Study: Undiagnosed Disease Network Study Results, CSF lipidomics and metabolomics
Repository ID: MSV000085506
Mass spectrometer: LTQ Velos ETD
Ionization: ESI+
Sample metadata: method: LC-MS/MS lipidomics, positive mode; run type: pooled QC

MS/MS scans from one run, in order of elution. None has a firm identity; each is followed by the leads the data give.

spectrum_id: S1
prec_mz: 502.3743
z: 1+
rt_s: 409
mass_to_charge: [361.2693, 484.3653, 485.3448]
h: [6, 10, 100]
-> Composition C27H52NO7+; not identified further. This scan alone may not settle the call.

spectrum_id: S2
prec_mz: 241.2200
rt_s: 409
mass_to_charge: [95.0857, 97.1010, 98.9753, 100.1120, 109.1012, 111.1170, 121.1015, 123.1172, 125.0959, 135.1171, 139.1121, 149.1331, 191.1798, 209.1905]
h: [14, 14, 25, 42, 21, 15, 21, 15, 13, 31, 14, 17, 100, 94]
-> No confident formula. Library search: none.

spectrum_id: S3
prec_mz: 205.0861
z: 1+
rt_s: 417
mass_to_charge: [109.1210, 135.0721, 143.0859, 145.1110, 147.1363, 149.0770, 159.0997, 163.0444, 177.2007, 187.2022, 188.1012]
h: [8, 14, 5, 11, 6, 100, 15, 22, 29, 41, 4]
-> Tentative composition C12H13O3+. This scan alone may not settle the call. Much of the strong signal is not assigned to this ion.

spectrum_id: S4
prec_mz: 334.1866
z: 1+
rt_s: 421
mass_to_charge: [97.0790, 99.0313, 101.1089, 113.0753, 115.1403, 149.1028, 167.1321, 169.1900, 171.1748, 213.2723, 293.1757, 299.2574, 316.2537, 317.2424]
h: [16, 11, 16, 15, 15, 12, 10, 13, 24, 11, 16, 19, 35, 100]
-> Tentative composition C15H28NO7+. This scan alone may not settle the call.

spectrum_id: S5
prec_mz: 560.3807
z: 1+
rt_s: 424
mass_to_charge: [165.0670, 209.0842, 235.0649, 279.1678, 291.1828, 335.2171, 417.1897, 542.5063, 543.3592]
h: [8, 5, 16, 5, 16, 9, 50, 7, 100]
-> Tentative composition C29H54NO9+. This scan alone may not settle the call.

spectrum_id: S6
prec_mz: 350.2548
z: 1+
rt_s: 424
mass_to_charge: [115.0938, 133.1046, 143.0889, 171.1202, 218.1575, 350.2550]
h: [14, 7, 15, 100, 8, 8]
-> Formula candidates: C18H40NOS2+ (82% of fragment height). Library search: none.

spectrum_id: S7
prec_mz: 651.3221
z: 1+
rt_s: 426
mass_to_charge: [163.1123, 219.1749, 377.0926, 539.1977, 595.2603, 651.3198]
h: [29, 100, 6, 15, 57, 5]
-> Neutral losses: C4H8 to 595.2603. Formula candidates: C30H51O15+ (97% of fragment height). If right, neutral C30H50O15, [M+H]+. Under C30H51O15+: peaks explained: 595.2603 C26H43O15+, 539.1977 C22H35O15+, 377.0926 C11H21O14+, 219.1749 C15H23O+, 163.1123 C11H15O+. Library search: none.

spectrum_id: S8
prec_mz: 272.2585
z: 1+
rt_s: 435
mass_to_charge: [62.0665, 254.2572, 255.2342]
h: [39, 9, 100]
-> Composition C16H34NO2+; not identified further.

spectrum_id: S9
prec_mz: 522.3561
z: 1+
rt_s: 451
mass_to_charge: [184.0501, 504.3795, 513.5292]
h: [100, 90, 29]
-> Tentative composition C26H53NO7P+. Much of the strong signal is not assigned to this ion.

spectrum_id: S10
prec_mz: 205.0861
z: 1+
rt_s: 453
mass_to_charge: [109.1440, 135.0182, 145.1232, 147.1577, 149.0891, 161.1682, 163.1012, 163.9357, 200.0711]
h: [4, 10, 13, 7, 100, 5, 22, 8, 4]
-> Tentative composition C12H13O3+. This scan alone may not settle the call. Much of the strong signal is not assigned to this ion.

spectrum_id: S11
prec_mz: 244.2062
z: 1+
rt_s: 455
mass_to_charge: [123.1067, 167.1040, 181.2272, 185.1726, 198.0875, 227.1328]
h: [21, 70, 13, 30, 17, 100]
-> Tentative composition C17H26N+.

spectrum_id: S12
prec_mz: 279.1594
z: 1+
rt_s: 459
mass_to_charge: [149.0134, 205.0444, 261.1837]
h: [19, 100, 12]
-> Composition C16H23O4+; not identified further. This scan alone may not settle the call. Much of the strong signal is not assigned to this ion.

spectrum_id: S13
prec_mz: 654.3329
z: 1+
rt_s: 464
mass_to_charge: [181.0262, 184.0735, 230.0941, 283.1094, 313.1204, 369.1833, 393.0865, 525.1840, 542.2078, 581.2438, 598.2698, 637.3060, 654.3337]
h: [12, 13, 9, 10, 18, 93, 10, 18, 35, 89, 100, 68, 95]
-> Tentative composition C33H54NO8P2+. This scan alone may not settle the call.
Peak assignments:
  654.3337 C33H54NO8P2+ (precursor)
  637.3060 C33H51O8P2+ loss of NH3
  598.2698 C29H46NO8P2+ loss of C4H8
  581.2438 C29H43O8P2+ loss of C4H11N
  542.2078 C25H38NO8P2+
  393.0865 C15H23O8P2+
  369.1833 C19H30O5P+
  313.1204 C15H22O5P+
  283.1094 C14H20O4P+
  230.0941 C10H17NO3P+
  184.0735 C5H15NO4P+
  181.0262 C5H10O5P+

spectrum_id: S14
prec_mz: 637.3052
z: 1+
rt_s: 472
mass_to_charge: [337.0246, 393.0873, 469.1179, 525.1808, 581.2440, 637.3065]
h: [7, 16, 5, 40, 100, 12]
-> Tentative composition C33H51O8P2+. Another ion of the same compound would help confirm this.
Peak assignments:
  637.3065 C33H51O8P2+ (precursor)
  581.2440 C29H43O8P2+ loss of C4H8
  525.1808 C25H35O8P2+
  469.1179 C21H27O8P2+
  393.0873 C15H23O8P2+
  337.0246 C11H15O8P2+

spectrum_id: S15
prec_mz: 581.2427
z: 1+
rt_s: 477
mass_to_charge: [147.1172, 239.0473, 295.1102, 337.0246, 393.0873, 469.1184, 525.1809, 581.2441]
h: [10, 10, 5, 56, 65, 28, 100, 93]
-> Neutral losses: C4H8 to 525.1809. Small ions: 147.1172 C11H15+. Formula candidates: C29H43O8P2+ (100% of fragment height). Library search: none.

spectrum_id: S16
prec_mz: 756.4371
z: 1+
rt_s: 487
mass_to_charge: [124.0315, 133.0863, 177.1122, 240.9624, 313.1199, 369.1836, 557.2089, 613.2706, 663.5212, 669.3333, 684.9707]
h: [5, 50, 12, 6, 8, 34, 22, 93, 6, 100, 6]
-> Small ions: 133.0863 C6H13O3+. Formula candidates: C39H68NO9P2+ (91% of fragment height). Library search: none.

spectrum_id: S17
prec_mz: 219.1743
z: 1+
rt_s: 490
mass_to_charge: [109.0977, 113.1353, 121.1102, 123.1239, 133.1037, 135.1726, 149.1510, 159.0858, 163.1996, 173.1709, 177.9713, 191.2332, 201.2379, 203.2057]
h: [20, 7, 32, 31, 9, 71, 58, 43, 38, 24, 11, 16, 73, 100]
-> Tentative composition C15H23O+. This scan alone may not settle the call.

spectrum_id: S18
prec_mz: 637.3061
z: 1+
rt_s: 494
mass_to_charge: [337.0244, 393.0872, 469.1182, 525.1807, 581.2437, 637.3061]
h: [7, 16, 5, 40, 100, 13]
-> Neutral losses: C4H8 to 581.2437. Formula candidates: C29H49O15+ (92% of fragment height). If right, neutral C29H48O15, [M+H]+. Under C29H49O15+: fragments: 581.2437 C25H41O15+, 525.1807 C21H33O15+, 469.1182 C17H25O15+, 393.0872 C11H21O15+, 337.0244 C7H13O15+. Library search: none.

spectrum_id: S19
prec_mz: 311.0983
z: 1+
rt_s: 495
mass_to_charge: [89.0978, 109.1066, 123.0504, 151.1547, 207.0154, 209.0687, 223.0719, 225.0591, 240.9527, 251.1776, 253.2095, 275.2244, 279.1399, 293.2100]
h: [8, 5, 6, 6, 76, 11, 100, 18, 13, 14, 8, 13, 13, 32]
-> Likely siloxane background ion. This scan alone may not settle the call.

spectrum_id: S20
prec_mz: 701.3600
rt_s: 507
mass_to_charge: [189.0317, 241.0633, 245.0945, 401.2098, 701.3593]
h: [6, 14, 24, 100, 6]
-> Tentative composition C35H59O10P2+.
Peak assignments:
  701.3593 C35H59O10P2+ (precursor)
  401.2098 C20H34O6P+
  245.0945 C11H18O4P+
  241.0633 C11H14O4P+
  189.0317 C7H10O4P+

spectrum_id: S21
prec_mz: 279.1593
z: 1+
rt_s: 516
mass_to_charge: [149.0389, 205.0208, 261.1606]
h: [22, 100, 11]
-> Composition C16H23O4+; not identified further. This scan alone may not settle the call. Much of the strong signal is not assigned to this ion.

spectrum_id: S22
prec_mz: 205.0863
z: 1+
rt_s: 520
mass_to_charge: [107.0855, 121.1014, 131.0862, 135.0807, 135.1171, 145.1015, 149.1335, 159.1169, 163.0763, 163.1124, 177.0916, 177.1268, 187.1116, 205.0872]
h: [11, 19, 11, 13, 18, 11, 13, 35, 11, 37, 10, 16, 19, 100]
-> Tentative composition C12H13O3+. This scan alone may not settle the call.

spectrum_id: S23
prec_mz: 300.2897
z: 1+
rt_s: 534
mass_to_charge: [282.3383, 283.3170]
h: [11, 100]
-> Composition C18H38NO2+; not identified further. Much of the strong signal is not assigned to this ion.

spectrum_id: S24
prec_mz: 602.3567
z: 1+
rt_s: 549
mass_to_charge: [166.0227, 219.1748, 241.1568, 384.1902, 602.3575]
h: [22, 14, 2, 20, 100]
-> [M+Na]+ of C34H49N3O5, probably Cn1c(=O)n(Cc2cc(C(C)(C)C)c(O)c(C(C)(C)C)c2)c(=O)n(Cc2cc(C(C)(C)C)c(O)c(C(C)(C)C)c2)c1=O.
Candidates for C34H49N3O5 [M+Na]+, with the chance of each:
  Cn1c(=O)n(Cc2cc(C(C)(C)C)c(O)c(C(C)(C)C)c2)c(=O)n(Cc2cc(C(C)(C)C)c(O)c(C(C)(C)C)c2)c1=O (77%)
  other (23%)
Peak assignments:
  602.3575 C34H49N3NaO5+ (precursor)
  384.1902 C19H27N3NaO4+
  241.1568 C15H22NaO+
  219.1748 C15H23O+ from *Cc1cc(C(C)(C)C)c(O)c(C(C)(C)C)c1
  166.0227 C4H5N3NaO3+

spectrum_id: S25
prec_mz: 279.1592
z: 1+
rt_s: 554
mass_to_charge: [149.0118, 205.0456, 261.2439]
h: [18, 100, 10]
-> Composition C16H23O4+; not identified further. This scan alone may not settle the call. Much of the strong signal is not assigned to this ion.

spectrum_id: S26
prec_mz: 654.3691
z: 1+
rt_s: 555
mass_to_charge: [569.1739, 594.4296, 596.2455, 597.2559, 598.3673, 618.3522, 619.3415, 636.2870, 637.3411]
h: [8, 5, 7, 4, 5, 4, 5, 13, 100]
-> Neutral losses: NH3 to 637.3411. No confident formula. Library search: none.

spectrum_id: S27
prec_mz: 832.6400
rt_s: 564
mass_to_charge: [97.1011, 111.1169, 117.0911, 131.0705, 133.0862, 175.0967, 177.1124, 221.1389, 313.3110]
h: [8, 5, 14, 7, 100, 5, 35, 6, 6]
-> Tentatively CCCCCCCCCCCCCCCCOCCOCCOCCOCCOCCOCCOCCOCCOCCOCCOCCOCCOCCO or a related isomer (C42H86O14, [M+NH4]+). Class: Organooxygen compounds.
Candidates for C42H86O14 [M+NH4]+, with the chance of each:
  CCCCCCCCCCCCCCCCOCCOCCOCCOCCOCCOCCOCCOCCOCCOCCOCCOCCOCCO (56%)
  other (44%)
Peak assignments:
  313.3110 C20H41O2+
  221.1389 C10H21O5+
  177.1124 C8H17O4+
  175.0967 C8H15O4+
  133.0862 C6H13O3+
  131.0705 C6H11O3+
  117.0911 C6H13O2+
  111.1169 C8H15+
  97.1011 C7H13+

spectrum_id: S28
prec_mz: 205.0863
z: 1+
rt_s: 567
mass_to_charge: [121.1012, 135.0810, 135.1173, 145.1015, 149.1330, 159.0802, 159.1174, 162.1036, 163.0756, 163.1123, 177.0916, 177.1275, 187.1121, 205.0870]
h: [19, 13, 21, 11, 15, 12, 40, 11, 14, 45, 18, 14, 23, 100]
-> Composition C12H13O3+; not identified further. This scan alone may not settle the call.

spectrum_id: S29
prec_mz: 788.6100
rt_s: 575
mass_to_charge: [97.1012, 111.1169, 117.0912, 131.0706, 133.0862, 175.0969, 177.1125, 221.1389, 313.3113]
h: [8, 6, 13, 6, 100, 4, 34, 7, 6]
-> Tentatively CCCCCCCCCCCCCCCCOCCOCCOCCOCCOCCOCCOCCOCCOCCOCCOCCOCCO or a related isomer (C40H82O13, [M+NH4]+). Class: Organooxygen compounds.
Candidates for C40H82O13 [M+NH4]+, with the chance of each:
  CCCCCCCCCCCCCCCCOCCOCCOCCOCCOCCOCCOCCOCCOCCOCCOCCOCCO (58%)
  CCCCCCCCC(CCCCCC)COCCOCCOCCOCCOCCOCCOCCOCCOCCOCCOCCOCCO (4%)
  other (38%)
Peak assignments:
  313.3113 C20H41O2+
  221.1389 C10H21O5+
  177.1125 C8H17O4+
  175.0969 C8H15O4+
  133.0862 C6H13O3+
  131.0706 C6H11O3+
  117.0912 C6H13O2+
  111.1169 C8H15+
  97.1012 C7H13+
